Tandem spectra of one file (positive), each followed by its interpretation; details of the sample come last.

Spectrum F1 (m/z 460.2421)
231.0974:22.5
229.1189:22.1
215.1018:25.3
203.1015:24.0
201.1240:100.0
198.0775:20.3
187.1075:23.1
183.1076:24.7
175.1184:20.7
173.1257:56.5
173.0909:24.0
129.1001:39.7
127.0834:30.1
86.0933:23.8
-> Small ions: 173.0909 C7H13N2O3+. Formula: undetermined. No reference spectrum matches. Elutes at 1.8 min.

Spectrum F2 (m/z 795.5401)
389.2167:10.8
388.2124:28.7
387.2529:12.2 <C24H35O4+>
374.2762:22.7
373.2721:100.0 <C24H37O3+>
371.2565:23.7 <C24H35O3+>
355.2609:66.7 <C24H35O2+>
354.2506:15.4
353.2448:83.6 <C24H33O2+>
335.2372:11.6
263.1995:16.0 <C17H27O2+>
235.1721:10.3
157.0998:17.8 <C12H13+>
105.0686:16.7 <C8H9+>
-> Tentative composition C48H75O9+. This ion alone may not settle the call. Confidence 0.58. Elutes at 2.6 min.

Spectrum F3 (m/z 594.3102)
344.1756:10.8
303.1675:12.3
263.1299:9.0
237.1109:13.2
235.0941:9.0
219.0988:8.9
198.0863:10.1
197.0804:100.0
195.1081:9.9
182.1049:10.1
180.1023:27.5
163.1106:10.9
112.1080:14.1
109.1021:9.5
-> Formula: undetermined. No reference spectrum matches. Elutes at 3.5 min.

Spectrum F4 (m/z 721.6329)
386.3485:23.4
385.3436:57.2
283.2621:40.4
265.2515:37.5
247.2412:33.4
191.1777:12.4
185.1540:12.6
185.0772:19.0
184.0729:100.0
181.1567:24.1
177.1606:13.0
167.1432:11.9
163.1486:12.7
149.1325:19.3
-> Small ions: 149.1325 C11H17+. Formula: undetermined. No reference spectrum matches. Elutes at 4.5 min.

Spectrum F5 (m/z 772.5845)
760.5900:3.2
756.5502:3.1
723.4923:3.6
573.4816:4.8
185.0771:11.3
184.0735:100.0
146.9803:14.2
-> The ion is C43H83NO8P+. A better scan would help confirm this. Elutes at 5.2 min.

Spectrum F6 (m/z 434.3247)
434.3185:6.1
393.2982:7.9 <C24H41O4+ loss of C2H3N>
322.1957:15.3
304.1890:14.9 <C18H26NO3+>
257.1527:5.9
210.0748:15.9 <C10H12NO4+>
195.0839:6.1
193.1197:5.9
193.0639:16.3 <C14H9O+>
192.0638:100.0 <C10H10NO3+>
179.1227:5.7
165.0709:5.9
164.0701:18.0 <C9H10NO2+>
131.0853:6.1 <C10H11+>
-> Tentative composition C26H44NO4+. Confidence 0.70. Elutes at 7.0 min.

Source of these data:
Source: Mus musculus
MS platform: impact
Material: feces
Genotype: ApoE knockout
Title: ApoE-Knockout Mice Hypoxia Antibiotics
Tags: Fecal, Mouse, Hypoxia
Repository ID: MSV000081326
